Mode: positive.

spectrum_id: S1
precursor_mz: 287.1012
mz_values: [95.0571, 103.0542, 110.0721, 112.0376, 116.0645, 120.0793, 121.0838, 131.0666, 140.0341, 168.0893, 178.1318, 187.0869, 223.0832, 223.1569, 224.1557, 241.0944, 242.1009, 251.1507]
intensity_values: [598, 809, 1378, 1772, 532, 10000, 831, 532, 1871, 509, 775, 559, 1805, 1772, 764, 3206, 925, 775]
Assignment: Tentatively O=C(NC(Cc1ccccc1)C(=O)O)c1ncccc1O (C15H14N2O4, [M+H]+). Class: Carboxylic acids and derivatives. Confidence 0.57. tR 507 s.
Chance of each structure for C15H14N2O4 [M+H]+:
  0.57 O=C(NC(Cc1ccccc1)C(=O)O)c1ncccc1O
  0.43 something else
Assigned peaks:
  m/z 241.0944 C14H13N2O2+ loss of CH2O2
  m/z 223.0832 C11H13NO4+•
  m/z 140.0341 C6H6NO3+
  m/z 120.0793 C8H10N+
  m/z 112.0376 C5H6NO2+
  m/z 103.0542 C8H7+

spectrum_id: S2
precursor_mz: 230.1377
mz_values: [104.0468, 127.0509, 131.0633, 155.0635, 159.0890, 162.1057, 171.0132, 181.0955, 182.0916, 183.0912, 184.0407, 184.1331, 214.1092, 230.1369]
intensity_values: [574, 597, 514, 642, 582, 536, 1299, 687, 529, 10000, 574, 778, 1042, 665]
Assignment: Best ion formula, uncertain: C11H20NO4+. A better scan would help confirm this. Much of the strong signal is not assigned to this ion. tR 463 s.

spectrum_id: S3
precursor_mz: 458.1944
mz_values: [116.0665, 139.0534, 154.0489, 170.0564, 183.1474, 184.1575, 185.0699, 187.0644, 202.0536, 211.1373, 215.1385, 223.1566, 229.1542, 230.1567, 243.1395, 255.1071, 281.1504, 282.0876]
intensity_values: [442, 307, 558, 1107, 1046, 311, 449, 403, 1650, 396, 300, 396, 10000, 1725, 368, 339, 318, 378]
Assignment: Best ion formula, uncertain: C20H32N3O7S+. Confidence 0.60. tR 477 s.
Assigned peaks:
  m/z 229.1542 C11H21N2O3+
  m/z 202.0536 C11H10N2S+•
  m/z 185.0699 C11H9N2O+
  m/z 183.1474 C10H19N2O+
  m/z 170.0564 C8H10O4+•
  m/z 154.0489 C7H8NO3+

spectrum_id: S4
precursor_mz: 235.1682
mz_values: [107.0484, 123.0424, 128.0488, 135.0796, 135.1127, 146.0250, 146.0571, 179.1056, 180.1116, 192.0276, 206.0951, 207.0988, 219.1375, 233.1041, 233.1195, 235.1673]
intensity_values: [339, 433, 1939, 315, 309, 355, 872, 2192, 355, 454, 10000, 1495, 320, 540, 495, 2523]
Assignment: Best ion formula, uncertain: C15H23O2+. tR 508 s.

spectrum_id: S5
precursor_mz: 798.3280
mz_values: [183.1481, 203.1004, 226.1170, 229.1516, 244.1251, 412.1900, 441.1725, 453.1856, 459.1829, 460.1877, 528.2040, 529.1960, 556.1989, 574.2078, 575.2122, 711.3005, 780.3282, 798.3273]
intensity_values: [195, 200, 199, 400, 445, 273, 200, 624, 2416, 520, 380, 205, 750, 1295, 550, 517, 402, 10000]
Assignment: Ion C35H49N7NaO13+, likely [M+Na]+ of C35H49N7O13; structure open. This ion alone may not settle the call. Confidence 0.86. tR 450 s.
Assigned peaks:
  m/z 798.3273 C35H49N7NaO13+ (precursor)
  m/z 226.1170 C10H16N3O3+
  m/z 183.1481 C10H19N2O+

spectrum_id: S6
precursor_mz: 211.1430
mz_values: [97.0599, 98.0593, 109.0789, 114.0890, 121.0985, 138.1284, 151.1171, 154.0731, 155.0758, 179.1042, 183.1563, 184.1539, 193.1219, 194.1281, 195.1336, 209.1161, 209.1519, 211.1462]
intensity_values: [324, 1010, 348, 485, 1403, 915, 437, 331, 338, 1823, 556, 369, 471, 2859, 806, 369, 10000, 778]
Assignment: Best ion formula, uncertain: C11H19N2O2+. This spectrum alone may not be enough to confirm it. Much of the strong signal is not assigned to this ion. tR 477 s.

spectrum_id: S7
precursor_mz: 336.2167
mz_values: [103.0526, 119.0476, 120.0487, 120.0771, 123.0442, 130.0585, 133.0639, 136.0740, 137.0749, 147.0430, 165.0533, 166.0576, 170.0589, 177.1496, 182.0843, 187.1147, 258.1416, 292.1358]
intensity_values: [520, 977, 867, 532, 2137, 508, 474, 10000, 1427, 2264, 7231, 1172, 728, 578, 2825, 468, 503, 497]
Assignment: Likely C10:0 N-Acyl Tyrosine, CCCCCCCCCC(=O)NC(Cc1ccc(O)cc1)C(=O)O (C19H29NO4, [M+H]+). Confidence 0.73. tR 492 s.
Chance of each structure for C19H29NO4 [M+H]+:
  0.73 C10:0 N-Acyl Tyrosine, CCCCCCCCCC(=O)NC(Cc1ccc(O)cc1)C(=O)O
  0.27 something else
Assigned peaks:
  m/z 170.0589 C11H8NO+
  m/z 165.0533 C9H9O3+ (piece *C(Cc1ccc(O)cc1)C(=O)O)
  m/z 147.0430 C9H7O2+
  m/z 136.0740 C8H10NO+ tyrosine immonium
  m/z 133.0639 C9H9O+
  m/z 119.0476 C8H7O+
  m/z 103.0526 C8H7+

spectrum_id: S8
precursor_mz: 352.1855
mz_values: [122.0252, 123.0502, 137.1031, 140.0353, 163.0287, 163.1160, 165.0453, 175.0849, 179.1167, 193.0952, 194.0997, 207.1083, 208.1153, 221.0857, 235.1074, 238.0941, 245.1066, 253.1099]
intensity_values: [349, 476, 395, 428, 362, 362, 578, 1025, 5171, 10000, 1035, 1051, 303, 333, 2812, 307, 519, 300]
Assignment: Best ion formula, uncertain: C17H26N3O5+. Confidence 0.79. tR 443 s.
Assigned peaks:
  m/z 235.1074 C12H15N2O3+
  m/z 193.0952 C10H13N2O2+
  m/z 179.1167 C10H15N2O+
  m/z 175.0849 C10H11N2O+

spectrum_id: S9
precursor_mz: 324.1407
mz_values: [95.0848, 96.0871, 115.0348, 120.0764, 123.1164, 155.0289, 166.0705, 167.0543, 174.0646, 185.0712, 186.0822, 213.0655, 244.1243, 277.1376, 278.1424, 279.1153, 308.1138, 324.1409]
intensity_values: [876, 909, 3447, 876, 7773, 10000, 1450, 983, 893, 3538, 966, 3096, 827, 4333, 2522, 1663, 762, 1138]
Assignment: Composition C14H23NNaO6+; not identified further. A better scan would help confirm this. Much of the strong signal is not assigned to this ion. tR 459 s.

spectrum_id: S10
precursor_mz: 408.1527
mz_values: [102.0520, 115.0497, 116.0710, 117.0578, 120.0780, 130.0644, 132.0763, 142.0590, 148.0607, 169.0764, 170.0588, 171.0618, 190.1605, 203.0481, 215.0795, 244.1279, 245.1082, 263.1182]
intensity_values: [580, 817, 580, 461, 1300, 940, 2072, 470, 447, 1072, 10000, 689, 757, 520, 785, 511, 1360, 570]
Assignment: Ion C22H22N3O5+, likely [M+H]+ of C22H21N3O5; structure open. A better scan would help confirm this. Confidence 0.73. tR 487 s.
Assigned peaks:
  m/z 215.0795 C12H11N2O2+
  m/z 170.0588 C11H8NO+
  m/z 142.0590 C5H8N3O2+
  m/z 132.0763 C4H10N3O2+
  m/z 130.0644 C9H8N+
  m/z 115.0497 C4H7N2O2+

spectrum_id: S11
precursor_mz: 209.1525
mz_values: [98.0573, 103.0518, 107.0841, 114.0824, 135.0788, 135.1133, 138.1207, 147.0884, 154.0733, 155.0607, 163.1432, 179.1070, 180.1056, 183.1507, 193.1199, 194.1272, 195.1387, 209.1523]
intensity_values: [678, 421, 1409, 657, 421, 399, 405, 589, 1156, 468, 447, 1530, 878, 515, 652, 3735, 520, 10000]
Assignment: Composition C13H21O2+; not identified further. A better scan would help confirm this. tR 479 s.

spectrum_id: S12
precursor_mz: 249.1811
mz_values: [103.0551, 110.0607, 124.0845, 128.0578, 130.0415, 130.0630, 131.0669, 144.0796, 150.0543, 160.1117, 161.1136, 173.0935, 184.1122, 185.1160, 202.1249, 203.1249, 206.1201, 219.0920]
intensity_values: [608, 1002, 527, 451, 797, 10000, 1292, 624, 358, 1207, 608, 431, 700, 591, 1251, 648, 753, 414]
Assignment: Formula: undetermined. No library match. tR 466 s.

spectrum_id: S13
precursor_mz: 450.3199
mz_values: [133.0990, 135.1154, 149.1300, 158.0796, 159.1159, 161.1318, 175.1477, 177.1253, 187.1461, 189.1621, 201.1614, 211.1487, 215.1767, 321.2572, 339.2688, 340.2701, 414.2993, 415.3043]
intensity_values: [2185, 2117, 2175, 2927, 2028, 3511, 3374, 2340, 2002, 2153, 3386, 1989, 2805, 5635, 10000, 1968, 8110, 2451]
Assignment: Composition C26H44NO5+; not identified further. Confidence 1.00. tR 443 s.
Assigned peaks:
  m/z 414.2993 C26H40NO3+ loss of 2 H2O
  m/z 321.2572 C24H33+
  m/z 215.1767 C16H23+
  m/z 201.1614 C15H21+
  m/z 189.1621 C14H21+
  m/z 187.1461 C14H19+
  m/z 177.1253 C12H17O+
  m/z 175.1477 C13H19+
  m/z 161.1318 C12H17+
  m/z 159.1159 C12H15+
  m/z 158.0796 C7H12NO3+
  m/z 135.1154 C10H15+

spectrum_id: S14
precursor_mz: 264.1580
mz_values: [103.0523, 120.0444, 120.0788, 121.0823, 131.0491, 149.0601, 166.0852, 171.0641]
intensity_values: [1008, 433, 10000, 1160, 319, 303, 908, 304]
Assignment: Composition C15H22NO3+; not identified further. A better scan would help confirm this. tR 456 s.

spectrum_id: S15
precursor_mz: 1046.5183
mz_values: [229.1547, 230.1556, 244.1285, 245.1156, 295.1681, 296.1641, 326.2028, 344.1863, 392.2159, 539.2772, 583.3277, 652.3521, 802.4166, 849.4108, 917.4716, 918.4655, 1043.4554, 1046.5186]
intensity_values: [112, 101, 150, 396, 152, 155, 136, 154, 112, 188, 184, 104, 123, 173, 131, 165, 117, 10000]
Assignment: Mass differences fit C5H7NO3 to 917.4716. Formula: undetermined. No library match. tR 472 s.

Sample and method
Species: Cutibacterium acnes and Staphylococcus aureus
Mass spectrometer: maXis
Sample metadata: method: C18 reversed phase, ESI positive, maXis Q-TOF; material: culture supernatant XAD16 extract; medium: BHI liquid medium; setting: anaerobic culture; treatment: coculture; strain: KPA171202 and JE2
Project: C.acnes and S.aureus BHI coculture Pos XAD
